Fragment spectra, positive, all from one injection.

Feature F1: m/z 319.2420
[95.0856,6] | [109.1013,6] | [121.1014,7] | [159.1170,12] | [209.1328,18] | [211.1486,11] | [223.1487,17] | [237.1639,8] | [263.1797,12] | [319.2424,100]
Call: Ion formula probably C24H31+. This scan alone may not settle the call. (p = 0.74). RT 4.5 min.
Peak formulas, by exact mass: 319.2424 C24H31+ (precursor); 263.1797 C20H23+ loss of C4H8; 237.1639 C18H21+ loss of C6H10; 223.1487 C17H19+ loss of C7H12; 211.1486 C16H19+; 209.1328 C16H17+; 159.1170 C12H15+; 121.1014 C9H13+; 109.1013 C8H13+; 95.0856 C7H11+

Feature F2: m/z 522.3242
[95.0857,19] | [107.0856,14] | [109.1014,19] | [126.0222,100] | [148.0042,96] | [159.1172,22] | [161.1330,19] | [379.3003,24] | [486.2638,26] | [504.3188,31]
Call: Ion formula C29H48NO5S+; adduct and structure open. This scan alone may not settle the call. (p = 0.92). RT 4.5 min.
Peak formulas, by exact mass: 379.3003 C27H39O+; 161.1330 C12H17+; 159.1172 C12H15+; 126.0222 C2H8NO3S+; 109.1014 C8H13+; 107.0856 C8H11+; 95.0857 C7H11+

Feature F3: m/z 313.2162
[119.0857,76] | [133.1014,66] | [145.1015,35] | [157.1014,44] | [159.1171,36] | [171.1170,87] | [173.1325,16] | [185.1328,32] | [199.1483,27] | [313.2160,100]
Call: Ion formula probably C21H29O2+. (p = 0.81). RT 4.5 min.
Peak formulas, by exact mass: 313.2160 C21H29O2+ (precursor); 199.1483 C15H19+; 185.1328 C14H17+; 173.1325 C13H17+; 171.1170 C13H15+; 159.1171 C12H15+; 157.1014 C12H13+; 145.1015 C11H13+; 133.1014 C10H13+; 119.0857 C9H11+

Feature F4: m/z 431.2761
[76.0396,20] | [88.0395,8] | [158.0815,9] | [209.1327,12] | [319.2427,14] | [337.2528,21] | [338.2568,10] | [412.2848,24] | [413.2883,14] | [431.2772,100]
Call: Ion formula probably C24H40NaO5+. (p = 0.75). RT 4.5 min.
Peak formulas, by exact mass: 431.2772 C24H40NaO5+ (precursor); 337.2528 C24H33O+ loss of H7NaO4; 209.1327 C16H17+

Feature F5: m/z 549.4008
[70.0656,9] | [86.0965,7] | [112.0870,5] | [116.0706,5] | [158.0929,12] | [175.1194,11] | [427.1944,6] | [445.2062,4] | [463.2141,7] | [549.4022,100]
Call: Likely Arg-DCA, CC(CCC(=O)NC(CCCNC(=N)N)C(=O)O)C1CCC2C3CCC4CC(O)CCC4(C)C3CC(O)C12C or a close isomer (C30H52N4O5, [M+H]+). (p = 0.74). RT 4.5 min.
Peak formulas, by exact mass: 549.4022 C30H53N4O5+ (precursor); 175.1194 C6H15N4O2+; 158.0929 C6H12N3O2+; 116.0706 C5H10NO2+; 112.0870 C5H10N3+; 86.0965 C5H12N+; 70.0656 C4H8N+

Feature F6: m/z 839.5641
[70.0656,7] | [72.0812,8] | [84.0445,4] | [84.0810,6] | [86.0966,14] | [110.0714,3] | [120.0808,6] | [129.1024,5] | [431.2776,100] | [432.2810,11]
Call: By mass alone: 120.0808 C8H10N+, 86.0966 C5H12N+, 84.0810 C5H10N+, 72.0812 C4H10N+, 70.0656 C4H8N+. RT 4.5 min.

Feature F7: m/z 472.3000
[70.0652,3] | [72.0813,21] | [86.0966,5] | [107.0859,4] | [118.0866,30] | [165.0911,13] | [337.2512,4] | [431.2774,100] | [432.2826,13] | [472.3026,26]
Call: By mass alone: 118.0866 C5H12NO2+, 86.0966 C5H12N+, 72.0813 C4H10N+. RT 4.5 min.

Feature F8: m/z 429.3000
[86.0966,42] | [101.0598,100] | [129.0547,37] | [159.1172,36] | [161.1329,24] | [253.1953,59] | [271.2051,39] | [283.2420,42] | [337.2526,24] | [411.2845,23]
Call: Mass differences fit C6H10O4 to 283.2420. By mass alone: 161.1329 C12H17+, 159.1172 C12H15+, 129.0547 C6H9O3+, 101.0598 C5H9O2+, 86.0966 C5H12N+. RT 4.5 min.

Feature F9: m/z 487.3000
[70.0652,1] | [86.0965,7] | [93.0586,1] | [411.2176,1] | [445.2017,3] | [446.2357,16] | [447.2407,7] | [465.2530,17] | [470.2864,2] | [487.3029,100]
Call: By mass alone: 86.0965 C5H12N+, 70.0652 C4H8N+. RT 4.5 min.

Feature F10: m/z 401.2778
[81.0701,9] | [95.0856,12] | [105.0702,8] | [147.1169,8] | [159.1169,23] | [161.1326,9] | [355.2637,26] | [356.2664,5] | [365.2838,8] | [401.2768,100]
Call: C19H37N4O5+; most likely C19H36N4O5 as [M+H]+. No structure assigned. Class: Polypeptides. This scan alone may not settle the call. (p = 0.85). RT 4.5 min.
Peak formulas, by exact mass: 401.2768 C19H37N4O5+ (precursor); 161.1326 C12H17+; 159.1169 C12H15+; 147.1169 C11H15+; 105.0702 C8H9+; 95.0856 C7H11+; 81.0701 C6H9+

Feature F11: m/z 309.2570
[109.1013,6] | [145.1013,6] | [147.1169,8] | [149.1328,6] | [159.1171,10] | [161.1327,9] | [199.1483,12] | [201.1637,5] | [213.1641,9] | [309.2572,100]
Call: Ion formula probably C23H33+. This scan alone may not settle the call. (p = 0.57). RT 4.6 min.
Peak formulas, by exact mass: 309.2572 C23H33+ (precursor); 213.1641 C16H21+ loss of C7H12; 201.1637 C15H21+; 199.1483 C15H19+; 161.1327 C12H17+; 159.1171 C12H15+; 149.1328 C11H17+; 147.1169 C11H15+; 145.1013 C11H13+; 109.1013 C8H13+

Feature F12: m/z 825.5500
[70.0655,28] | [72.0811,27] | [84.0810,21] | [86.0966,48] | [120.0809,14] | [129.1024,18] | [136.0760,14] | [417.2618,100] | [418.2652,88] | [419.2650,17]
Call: By mass alone: 136.0760 C8H10NO+, 129.1024 C6H13N2O+, 120.0809 C8H10N+, 86.0966 C5H12N+, 84.0810 C5H10N+, 72.0811 C4H10N+, 70.0655 C4H8N+. RT 4.6 min.

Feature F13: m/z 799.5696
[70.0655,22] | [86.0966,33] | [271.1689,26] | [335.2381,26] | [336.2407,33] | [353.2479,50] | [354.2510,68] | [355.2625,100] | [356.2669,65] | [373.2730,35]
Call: By mass alone: 86.0966 C5H12N+, 70.0655 C4H8N+. RT 4.6 min.

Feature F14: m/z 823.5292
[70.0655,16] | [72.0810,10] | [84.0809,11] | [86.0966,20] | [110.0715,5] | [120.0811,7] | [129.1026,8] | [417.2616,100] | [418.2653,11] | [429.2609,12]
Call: Ion formula probably C38H72N8NaO10+. This ion alone may not settle the call. (p = 0.53). RT 4.6 min.
Peak formulas, by exact mass: 129.1026 C6H13N2O+; 120.0811 C8H10N+; 110.0715 C5H8N3+; 86.0966 C5H12N+; 84.0809 C5H10N+; 72.0810 C4H10N+; 70.0655 C4H8N+

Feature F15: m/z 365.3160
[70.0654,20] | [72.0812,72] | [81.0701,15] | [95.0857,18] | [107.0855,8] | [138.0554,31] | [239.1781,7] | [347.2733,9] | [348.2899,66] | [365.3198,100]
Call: Mass differences fit NH3 to 348.2899. By mass alone: 138.0554 C7H8NO2+, 107.0855 C8H11+, 95.0857 C7H11+, 81.0701 C6H9+, 72.0812 C4H10N+, 70.0654 C4H8N+. RT 4.6 min.

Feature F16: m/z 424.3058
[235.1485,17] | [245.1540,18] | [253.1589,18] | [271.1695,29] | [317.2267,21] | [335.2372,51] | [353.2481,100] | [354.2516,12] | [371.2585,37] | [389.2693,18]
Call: Tentatively 7-Ketodeoxycholic acid, CC(CCC(=O)O)C1CCC2C3C(=O)CC4CC(O)CCC4(C)C3CC(O)C12C (C24H38O5, [M+NH4]+). (p = 0.67). RT 4.6 min.
Possible structures for C24H38O5 [M+NH4]+ (probability): 7-Ketodeoxycholic acid, CC(CCC(=O)O)C1CCC2C3C(=O)CC4CC(O)CCC4(C)C3CC(O)C12C 0.67; not listed 0.33
Peak formulas, by exact mass: 389.2693 C24H37O4+ loss of H2O + NH3; 371.2585 C24H35O3+ loss of 2 H2O + NH3; 353.2481 C24H33O2+ loss of H9NO3; 335.2372 C24H31O+ loss of H11NO4

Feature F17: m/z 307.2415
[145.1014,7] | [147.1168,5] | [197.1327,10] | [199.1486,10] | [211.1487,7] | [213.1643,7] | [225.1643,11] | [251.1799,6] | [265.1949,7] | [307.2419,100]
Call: Ion formula probably C23H31+. This ion alone may not settle the call. (p = 0.85). RT 4.6 min.
Peak formulas, by exact mass: 307.2419 C23H31+ (precursor); 265.1949 C20H25+ loss of C3H6; 251.1799 C19H23+ loss of C4H8; 225.1643 C17H21+ loss of C6H10; 213.1643 C16H21+ loss of C7H10; 211.1487 C16H19+ loss of C7H12; 199.1486 C15H19+; 197.1327 C15H17+; 147.1168 C11H15+; 145.1014 C11H13+

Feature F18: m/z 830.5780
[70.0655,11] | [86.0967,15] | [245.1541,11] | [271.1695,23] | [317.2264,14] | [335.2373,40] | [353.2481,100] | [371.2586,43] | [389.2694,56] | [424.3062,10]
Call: Likely 3-Dehydrocholic acid, CC(CCC(=O)O)C1CCC2C3C(O)CC4CC(=O)CCC4(C)C3CC(O)C12C or a close isomer (C24H38O5, [2M+NH4]+). This ion alone may not settle the call. (p = 0.78). RT 4.6 min.
Peak formulas, by exact mass: 424.3062 C24H42NO5+; 389.2694 C24H37O4+; 371.2586 C24H35O3+; 353.2481 C24H33O2+; 335.2373 C24H31O+; 317.2264 C24H29+; 271.1695 C18H23O2+; 245.1541 C16H21O2+; 86.0967 C5H12N+; 70.0655 C4H8N+

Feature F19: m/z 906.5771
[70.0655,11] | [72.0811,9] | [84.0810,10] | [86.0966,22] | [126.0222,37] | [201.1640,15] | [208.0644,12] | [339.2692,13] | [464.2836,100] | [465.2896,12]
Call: By mass alone: 86.0966 C5H12N+, 84.0810 C5H10N+, 72.0811 C4H10N+, 70.0655 C4H8N+. RT 4.6 min.

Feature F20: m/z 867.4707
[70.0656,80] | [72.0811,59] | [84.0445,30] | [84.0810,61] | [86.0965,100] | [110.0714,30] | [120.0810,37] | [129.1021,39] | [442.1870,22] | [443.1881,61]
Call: By mass alone: 120.0810 C8H10N+, 110.0714 C5H8N3+, 86.0965 C5H12N+, 84.0810 C5H10N+, 84.0445 C4H6NO+, 72.0811 C4H10N+, 70.0656 C4H8N+. RT 4.6 min.

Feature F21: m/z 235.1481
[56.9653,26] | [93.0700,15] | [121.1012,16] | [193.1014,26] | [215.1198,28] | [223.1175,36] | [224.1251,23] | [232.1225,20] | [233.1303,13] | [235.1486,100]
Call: Ion formula probably C18H19+. This ion alone may not settle the call. RT 4.6 min.

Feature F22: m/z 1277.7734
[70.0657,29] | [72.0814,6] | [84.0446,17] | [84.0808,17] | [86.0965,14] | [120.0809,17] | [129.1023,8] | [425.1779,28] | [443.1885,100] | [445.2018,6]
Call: By mass alone: 129.1023 C6H13N2O+, 120.0809 C8H10N+, 86.0965 C5H12N+, 84.0808 C5H10N+, 84.0446 C4H6NO+, 72.0814 C4H10N+, 70.0657 C4H8N+. RT 4.6 min.

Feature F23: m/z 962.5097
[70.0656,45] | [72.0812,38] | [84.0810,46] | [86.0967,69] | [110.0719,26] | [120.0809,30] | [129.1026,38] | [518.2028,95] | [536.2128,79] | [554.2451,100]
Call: By mass alone: 129.1026 C6H13N2O+, 120.0809 C8H10N+, 86.0967 C5H12N+, 84.0810 C5H10N+, 72.0812 C4H10N+, 70.0656 C4H8N+. RT 4.7 min.

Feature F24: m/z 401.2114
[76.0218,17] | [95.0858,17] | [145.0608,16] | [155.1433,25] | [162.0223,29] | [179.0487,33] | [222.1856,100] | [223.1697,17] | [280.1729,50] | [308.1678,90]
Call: C19H33N2O5S+; most likely C19H32N2O5S as [M+H]+. No structure assigned. Class: Carboxylic acids and derivatives. (p = 0.80). RT 4.7 min.
Peak formulas, by exact mass: 308.1678 C17H26NO2S+ loss of C2H7NO3; 280.1729 C16H26NOS+; 223.1697 C14H23O2+; 222.1856 C14H24NO+; 162.0223 C5H8NO3S+; 155.1433 C10H19O+; 145.0608 C5H9N2O3+; 95.0858 C7H11+; 76.0218 C2H6NS+

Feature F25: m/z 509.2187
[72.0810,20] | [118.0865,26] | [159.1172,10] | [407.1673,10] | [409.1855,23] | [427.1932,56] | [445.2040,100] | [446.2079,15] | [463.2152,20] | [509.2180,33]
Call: Mass differences fit CH2O2 to 463.2152, CH2O2 + H2O to 445.2040. By mass alone: 159.1172 C12H15+, 118.0865 C5H12NO2+, 72.0810 C4H10N+. RT 4.7 min.

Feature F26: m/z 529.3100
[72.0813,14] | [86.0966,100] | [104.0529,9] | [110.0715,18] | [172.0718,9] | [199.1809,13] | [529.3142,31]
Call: By mass alone: 172.0718 C6H10N3O3+, 110.0715 C5H8N3+, 86.0966 C5H12N+, 72.0813 C4H10N+. RT 4.7 min.

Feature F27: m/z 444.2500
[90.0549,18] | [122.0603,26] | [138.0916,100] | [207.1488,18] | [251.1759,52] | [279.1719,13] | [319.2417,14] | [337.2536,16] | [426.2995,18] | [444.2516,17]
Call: Ion formula probably C24H34N3O5+. This ion alone may not settle the call. (p = 0.52). RT 4.7 min.
Peak formulas, by exact mass: 444.2516 C24H34N3O5+ (precursor); 279.1719 C15H23N2O3+; 251.1759 C14H23N2O2+; 207.1488 C12H19N2O+; 138.0916 C8H12NO+; 122.0603 C7H8NO+; 90.0549 C3H8NO2+

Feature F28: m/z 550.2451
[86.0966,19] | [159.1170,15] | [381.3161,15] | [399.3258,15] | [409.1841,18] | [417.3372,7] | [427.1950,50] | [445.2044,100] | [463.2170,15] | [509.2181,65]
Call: By mass alone: 159.1170 C12H15+, 86.0966 C5H12N+. RT 4.7 min.

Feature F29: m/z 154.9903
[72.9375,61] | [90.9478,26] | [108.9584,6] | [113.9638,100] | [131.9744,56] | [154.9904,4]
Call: Reads as inorganic or metal-containing ion. (p = 0.80). RT 4.7 min.

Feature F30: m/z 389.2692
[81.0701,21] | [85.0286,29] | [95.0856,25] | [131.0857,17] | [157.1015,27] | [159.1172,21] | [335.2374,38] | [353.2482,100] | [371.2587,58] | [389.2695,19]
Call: Likely CC(CCC(=O)O)C1CCC2C3C(O)C(O)C4CC(O)CCC4(C)C3CC(O)C12C or a close isomer (C24H40O6, [M+H-2H2O]+). Class: Steroids and steroid derivatives. (p = 0.83). RT 4.8 min.
Possible structures (probability): 3beta,7alpha,12alpha-Trihydroxychol-5-en-24-oic Acid, CC(CCC(=O)O)C1CCC2C3C(O)C=C4CC(O)CCC4(C)C3CC(O)C12C as [M+H-H2O]+ 0.11; CC(CCC(=O)O)C1CCC2C3C(O)C(O)C4CC(O)CCC4(C)C3CC(O)C12C as [M+H-2H2O]+ 0.05; CC(CCC(=O)O)C1CCC2C3C(=O)C(O)C4CC(O)CCC4(C)C3CCC12C as [M+H-H2O]+ 0.04; not listed 0.80
Peak formulas, by exact mass: 389.2695 C24H37O4+ (precursor); 371.2587 C24H35O3+ loss of H2O; 353.2482 C24H33O2+ loss of 2 H2O; 335.2374 C24H31O+ loss of 3 H2O; 159.1172 C12H15+; 157.1015 C12H13+; 131.0857 C10H11+; 95.0856 C7H11+; 85.0286 C4H5O2+; 81.0701 C6H9+

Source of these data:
Organism: Mus musculus
Mass spectrometer: Q Exactive
Material: jejunum
Extract: methanol-water (1:1)
Method: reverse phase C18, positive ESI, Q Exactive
Title: ABX 3D Mouse Plates 1-16
Accession: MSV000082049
